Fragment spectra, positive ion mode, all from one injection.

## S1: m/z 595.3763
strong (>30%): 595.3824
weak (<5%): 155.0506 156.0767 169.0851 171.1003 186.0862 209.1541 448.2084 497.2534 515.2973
The ion is C31H56NaO9+. This ion alone may not settle the call. Eluted at 27.7 min.

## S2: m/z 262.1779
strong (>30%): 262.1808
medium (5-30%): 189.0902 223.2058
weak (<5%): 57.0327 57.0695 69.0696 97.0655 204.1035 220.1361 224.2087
Likely formula C16H23NO2 ([M+H]+, ion C16H24NO2+). Eluted at 28.8 min.

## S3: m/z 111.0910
strong (>30%): 70.0648 [C4H8N+ loss of C2H3N] 74.0963 111.0927 [C6H11N2+ (precursor)]
medium (5-30%): 56.0485 69.0694 [C5H9+ loss of CH2N2] 74.0602 84.0536 84.0722
weak (<5%): 55.0531 58.0641
The ion is C6H11N2+. This scan alone may not settle the call. Eluted at 24.7 min.

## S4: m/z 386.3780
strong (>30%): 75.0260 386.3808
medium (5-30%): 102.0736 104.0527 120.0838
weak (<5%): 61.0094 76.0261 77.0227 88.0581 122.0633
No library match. Candidate ion formulas, none certain: C24H52NS+ 0.11. Fragments with one fitting formula: 77.0227 C2H5O3+. Eluted at 24.3 min.

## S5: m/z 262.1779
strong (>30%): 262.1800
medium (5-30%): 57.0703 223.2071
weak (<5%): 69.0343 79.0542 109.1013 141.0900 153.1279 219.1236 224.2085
Best ion formula, uncertain: C16H24NO2+. Eluted at 23.7 min.

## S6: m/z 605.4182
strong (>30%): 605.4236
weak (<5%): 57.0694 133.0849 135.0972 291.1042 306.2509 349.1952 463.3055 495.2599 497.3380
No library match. No formula scored well. Fragments with one fitting formula: 57.0694 C4H9+. Eluted at 28.2 min.

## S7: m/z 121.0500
strong (>30%): 94.0406 [C4H4N3+ loss of HCN] 121.0513 [C5H5N4+ (precursor)]
medium (5-30%): 67.0282 [C3H3N2+ loss of C2H2N2] 107.0720
weak (<5%): 52.0178 [C3H2N+ loss of C2H3N3] 70.0642 80.0490 82.0656 95.0428 105.0698
Tentatively Purine, c1ncc2nc[nH]c2n1 (C5H4N4, [M+H]+). This scan alone may not settle the call. Eluted at 24.9 min.
Structure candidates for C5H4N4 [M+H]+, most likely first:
  Purine, c1ncc2nc[nH]c2n1, p=0.52
  2,4,7,8-tetrazabicyclo[4.2.1]nona-1(8),2,4,6(9)-tetraene, C1=NC=Nc2cc1[nH]n2, p=0.10
  2-(1H-azirin-2-yl)-1,3,5-triazine, C1=C(c2ncncn2)N1, p=0.03
  something else, p=0.35

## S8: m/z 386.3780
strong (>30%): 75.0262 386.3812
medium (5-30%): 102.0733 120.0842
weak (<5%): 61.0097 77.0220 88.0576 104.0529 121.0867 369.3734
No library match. Candidate ion formulas, none certain: C24H52NS+ 0.08. Eluted at 23.5 min.

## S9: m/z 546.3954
strong (>30%): 89.0599 133.0858
medium (5-30%): 71.0857 [C5H11+] 85.1014 [C6H13+] 121.0643 [C8H9O+] 165.0909 [C10H13O2+] 177.1119 209.1180 [C12H17O3+] 247.2051 [C17H27O+] 291.2321 [C19H31O2+]
[M+NH4]+ of C29H52O8; a weak lead is CCCCCCCCCc1ccc(OCCOCCOCCOCCOCCOCCOCCO)cc1 or something close to it. Class: Benzene and substituted derivatives. Eluted at 27.6 min.
Structure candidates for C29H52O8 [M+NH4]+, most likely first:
  CCCCCCCCCc1ccc(OCCOCCOCCOCCOCCOCCOCCO)cc1, p=0.22
  CCCCCCC(C)(C)c1ccc(OCCOCCOCCOCCOCCOCCOCCO)cc1, p=0.18
  something else, p=0.60

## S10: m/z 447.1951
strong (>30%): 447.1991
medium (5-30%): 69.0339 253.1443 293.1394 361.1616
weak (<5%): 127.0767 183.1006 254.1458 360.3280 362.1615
Best ion formula, uncertain: C22H32NaO8+. Eluted at 23.9 min.

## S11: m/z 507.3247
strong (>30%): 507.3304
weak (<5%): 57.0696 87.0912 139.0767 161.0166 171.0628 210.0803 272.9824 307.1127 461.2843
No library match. No formula scored well. Fragments with one fitting formula: 87.0912 C4H11N2+, 57.0696 C4H9+. Eluted at 25.9 min.

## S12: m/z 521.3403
strong (>30%): 521.3450 [C28H50NaO7+ (precursor)]
weak (<5%): 73.0648 [C4H9O+] 107.9674 184.1075 185.0810 [C9H13O4+] 191.1091 200.0629 243.1383 [C16H19O2+] 335.2181 [C18H32NaO4+] 381.1902 [C18H30NaO7+]
[M+Na]+ of C28H50O7; a weak lead is CCCCCCCCCCc1ccc(OCCOCCOCCOCCOCCOCCO)cc1 or something close to it. This ion alone may not settle the call. Eluted at 28.2 min.

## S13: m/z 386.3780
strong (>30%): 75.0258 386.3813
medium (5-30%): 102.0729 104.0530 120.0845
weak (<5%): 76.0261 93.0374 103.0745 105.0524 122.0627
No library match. Candidate ion formulas, none certain: C24H52NS+ 0.18. Eluted at 27.1 min.

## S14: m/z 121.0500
strong (>30%): 121.0512 [C5H5N4+ (precursor)]
medium (5-30%): 52.0173 [C3H2N+ loss of C2H3N3] 65.0386 67.0286 [C3H3N2+ loss of C2H2N2] 94.0403 [C4H4N3+ loss of HCN]
weak (<5%): 68.0260 79.0531 97.0742 105.0696 108.0694
Tentatively Purine, c1ncc2nc[nH]c2n1 (C5H4N4, [M+H]+). This scan alone may not settle the call. Eluted at 26.4 min.
Structure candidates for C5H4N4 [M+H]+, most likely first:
  Purine, c1ncc2nc[nH]c2n1, p=0.52
  2,4,7,8-tetrazabicyclo[4.2.1]nona-1(8),2,4,6(9)-tetraene, C1=NC=Nc2cc1[nH]n2, p=0.10
  2-(1H-azirin-2-yl)-1,3,5-triazine, C1=C(c2ncncn2)N1, p=0.03
  something else, p=0.35

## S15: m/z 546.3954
strong (>30%): 71.0860 [C5H11+] 89.0603 121.0640 [C8H9O+] 133.0861 291.2336 [C19H31O2+]
medium (5-30%): 57.0700 [C4H9+] 134.0896 165.0910 [C10H13O2+] 177.1129 247.2064 [C17H27O+]
[M+NH4]+ of C29H52O8; a weak lead is CCCCCCCCCc1ccc(OCCOCCOCCOCCOCCOCCOCCO)cc1 or something close to it. Class: Benzene and substituted derivatives. Eluted at 27.0 min.
Structure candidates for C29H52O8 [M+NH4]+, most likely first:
  CCCCCCCCCc1ccc(OCCOCCOCCOCCOCCOCCOCCO)cc1, p=0.22
  CCCCCCC(C)(C)c1ccc(OCCOCCOCCOCCOCCOCCOCCO)cc1, p=0.18
  something else, p=0.60

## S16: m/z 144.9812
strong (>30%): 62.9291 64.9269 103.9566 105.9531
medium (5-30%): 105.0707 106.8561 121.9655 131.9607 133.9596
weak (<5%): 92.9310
Reads as inorganic or metal-containing ion. Eluted at 23.9 min.

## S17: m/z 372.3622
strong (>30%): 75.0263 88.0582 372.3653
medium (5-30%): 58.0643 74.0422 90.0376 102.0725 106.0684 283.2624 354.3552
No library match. No formula scored well. Fragments with one fitting formula: 58.0643 C3H8N+. Eluted at 25.9 min.

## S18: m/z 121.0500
strong (>30%): 94.0401 [C4H4N3+ loss of HCN] 121.0512 [C5H5N4+ (precursor)]
medium (5-30%): 52.0176 [C3H2N+ loss of C2H3N3] 67.0286 [C3H3N2+ loss of C2H2N2]
weak (<5%): 80.0491 81.0700 84.0788 91.0548 105.0699 110.0853
Tentatively Purine, c1ncc2nc[nH]c2n1 (C5H4N4, [M+H]+). This scan alone may not settle the call. Eluted at 25.8 min.
Structure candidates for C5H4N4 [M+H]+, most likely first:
  Purine, c1ncc2nc[nH]c2n1, p=0.52
  2,4,7,8-tetrazabicyclo[4.2.1]nona-1(8),2,4,6(9)-tetraene, C1=NC=Nc2cc1[nH]n2, p=0.10
  2-(1H-azirin-2-yl)-1,3,5-triazine, C1=C(c2ncncn2)N1, p=0.03
  something else, p=0.35

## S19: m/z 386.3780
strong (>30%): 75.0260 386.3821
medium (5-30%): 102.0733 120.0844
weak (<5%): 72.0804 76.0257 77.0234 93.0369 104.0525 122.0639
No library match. Candidate ion formulas, none certain: C24H52NS+ 0.21. Eluted at 26.6 min.

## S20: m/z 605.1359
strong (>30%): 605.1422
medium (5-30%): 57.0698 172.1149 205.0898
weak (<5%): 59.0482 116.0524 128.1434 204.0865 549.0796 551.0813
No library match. No formula scored well. Losses from the precursor: C4H8 to 549.0796. Fragments with one fitting formula: 128.1434 C8H18N+, 57.0698 C4H9+. Eluted at 24.7 min.

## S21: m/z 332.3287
strong (>30%): 58.0646 [C3H8N+] 91.0543 [C7H7+] 119.0858 [C9H11+] 240.2686 [C16H34N+ loss of C7H8] 332.3311 [C23H42N+ (precursor)]
medium (5-30%): 92.0580 212.2372 [C14H30N+] 241.2729
weak (<5%): 120.0887 293.2856
Best ion formula, uncertain: C23H42N+. Eluted at 24.6 min.
Structure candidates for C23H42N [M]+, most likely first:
  dodecyl-[(4-ethylphenyl)methyl]-dimethylazanium, CCCCCCCCCCCC[N+](C)(C)Cc1ccc(CC)cc1, p=0.27
  Benzyl-dimethyl-tetradecylammonium, CCCCCCCCCCCCCC[N+](C)(C)Cc1ccccc1, p=0.08
  dodecyl-dimethyl-(1-phenylpropan-2-yl)azanium, CCCCCCCCCCCC[N+](C)(C)C(C)Cc1ccccc1, p=0.06
  something else, p=0.59

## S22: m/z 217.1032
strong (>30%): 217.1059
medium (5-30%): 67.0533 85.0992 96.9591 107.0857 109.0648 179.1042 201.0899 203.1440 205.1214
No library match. No formula scored well. Fragments with one fitting formula: 107.0857 C8H11+. Eluted at 23.5 min.

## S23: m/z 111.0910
strong (>30%): 70.0646 [C4H8N+ loss of C2H3N] 111.0917 [C6H11N2+ (precursor)]
medium (5-30%): 71.0715 74.0967 96.0625
weak (<5%): 55.0534 [C4H7+ loss of C2H4N2] 56.0484 57.0675 74.0602 78.0359
The ion is C6H11N2+. This scan alone may not settle the call. Eluted at 23.5 min.

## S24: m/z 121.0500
strong (>30%): 121.0513 [C5H5N4+ (precursor)]
medium (5-30%): 67.0283 [C3H3N2+ loss of C2H2N2] 77.0379 94.0400 [C4H4N3+ loss of HCN]
weak (<5%): 65.0388 93.0570 95.0478 [C4H5N3+•] 103.0529 104.0516 107.0739
Likely Purine, c1ncc2nc[nH]c2n1 (C5H4N4, [M+H]+). Eluted at 27.6 min.
Structure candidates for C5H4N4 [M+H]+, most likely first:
  Purine, c1ncc2nc[nH]c2n1, p=0.83
  something else, p=0.17

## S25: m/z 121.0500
strong (>30%): 94.0402 [C4H4N3+ loss of HCN] 121.0513 [C5H5N4+ (precursor)]
medium (5-30%): 52.0172 [C3H2N+ loss of C2H3N3] 67.0281
weak (<5%): 55.0565 56.9636 80.0500 83.0587 97.0773 107.0740
Tentatively Purine, c1ncc2nc[nH]c2n1 (C5H4N4, [M+H]+). This scan alone may not settle the call. Eluted at 23.4 min.
Structure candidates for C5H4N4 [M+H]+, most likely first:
  Purine, c1ncc2nc[nH]c2n1, p=0.52
  2,4,7,8-tetrazabicyclo[4.2.1]nona-1(8),2,4,6(9)-tetraene, C1=NC=Nc2cc1[nH]n2, p=0.10
  2-(1H-azirin-2-yl)-1,3,5-triazine, C1=C(c2ncncn2)N1, p=0.03
  something else, p=0.35

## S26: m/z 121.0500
strong (>30%): 94.0402 [C4H4N3+ loss of HCN] 121.0511 [C5H5N4+ (precursor)]
medium (5-30%): 67.0288 [C3H3N2+ loss of C2H2N2]
weak (<5%): 65.0371 67.0513 69.0436 77.0379 93.0690 95.0434
Likely Purine, c1ncc2nc[nH]c2n1 (C5H4N4, [M+H]+). Eluted at 28.0 min.
Structure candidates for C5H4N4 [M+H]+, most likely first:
  Purine, c1ncc2nc[nH]c2n1, p=0.84
  something else, p=0.16

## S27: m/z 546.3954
strong (>30%): 89.0600 133.0859
medium (5-30%): 71.0852 [C5H11+] 85.1013 [C6H13+] 121.0640 [C8H9O+] 165.0912 [C10H13O2+] 177.1120 247.2063 [C17H27O+] 291.2310 [C19H31O2+] 403.2325 [C20H35O8+]
[M+NH4]+ of C29H52O8; a weak lead is CCCCCCCCCc1ccc(OCCOCCOCCOCCOCCOCCOCCO)cc1 or something close to it. Eluted at 28.0 min.
Structure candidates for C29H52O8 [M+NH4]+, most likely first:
  CCCCCCCCCc1ccc(OCCOCCOCCOCCOCCOCCOCCO)cc1, p=0.22
  CCCCCCC(C)(C)c1ccc(OCCOCCOCCOCCOCCOCCOCCO)cc1, p=0.18
  something else, p=0.60

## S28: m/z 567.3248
strong (>30%): 567.3294 [C32H48NaO7+ (precursor)]
weak (<5%): 85.1025 89.0572 133.0863 177.1125 211.0937 [C9H16NaO4+] 327.2073 508.3293 525.2234 565.3414
Best ion formula, uncertain: C32H48NaO7+. Eluted at 27.3 min.

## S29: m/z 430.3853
strong (>30%): 311.2952 [C20H39O2+]
medium (5-30%): 312.2972 391.1780 430.3891 [C25H52NO4+ (precursor)]
weak (<5%): 131.0699 201.0459 275.1230 313.3014 323.1576 392.1799
[M]+ of C25H52NO4; a weak lead is bis(2-hydroxyethyl)-methyl-(2-octadecanoyloxyethyl)azanium, CCCCCCCCCCCCCCCCCC(=O)OCC[N+](C)(CCO)CCO or something close to it. Eluted at 25.6 min.
Structure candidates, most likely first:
  bis(2-hydroxyethyl)-methyl-(2-octadecanoyloxyethyl)azanium, CCCCCCCCCCCCCCCCCC(=O)OCC[N+](C)(CCO)CCO as [M]+, p=0.61
  2-(2-prop-2-enoxyethoxy)ethyl octadecanoate, C=CCOCCOCCOC(=O)CCCCCCCCCCCCCCCCC as [M+NH4]+, p=0.04
  2-[2-[2-(methylamino)ethoxy]ethoxy]ethyl octadecanoate, CCCCCCCCCCCCCCCCCC(=O)OCCOCCOCCNC as [M+H]+, p=0.03
  something else, p=0.32

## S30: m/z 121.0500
strong (>30%): 94.0403 [C4H4N3+ loss of HCN] 121.0510 [C5H5N4+ (precursor)]
medium (5-30%): 67.0286 [C3H3N2+ loss of C2H2N2] 107.0739
weak (<5%): 52.0183 [C3H2N+ loss of C2H3N3] 68.0505 79.0532 81.0696 82.0655 88.0227
Tentatively Purine, c1ncc2nc[nH]c2n1 (C5H4N4, [M+H]+). Eluted at 24.3 min.
Structure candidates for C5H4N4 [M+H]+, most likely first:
  Purine, c1ncc2nc[nH]c2n1, p=0.67
  2,4,7,8-tetrazabicyclo[4.2.1]nona-1(8),2,4,6(9)-tetraene, C1=NC=Nc2cc1[nH]n2, p=0.03
  something else, p=0.30

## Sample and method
Organism: Streptomyces sp.
Preparation in this study: Extracts of broth and mycelium from cultures in medium A and GYM, some with XAD resin; Agilent 6550 Q-TOF LC-MS; data converted to mzXML.
Study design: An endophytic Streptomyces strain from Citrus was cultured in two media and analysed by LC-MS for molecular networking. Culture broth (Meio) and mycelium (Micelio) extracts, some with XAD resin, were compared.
Material: culture broth
Extract: XAD resin adsorption
Strain: CBMAI 2043
Medium: GYM
Project: Endophytic Streptomyces sp. CBMAI 2043
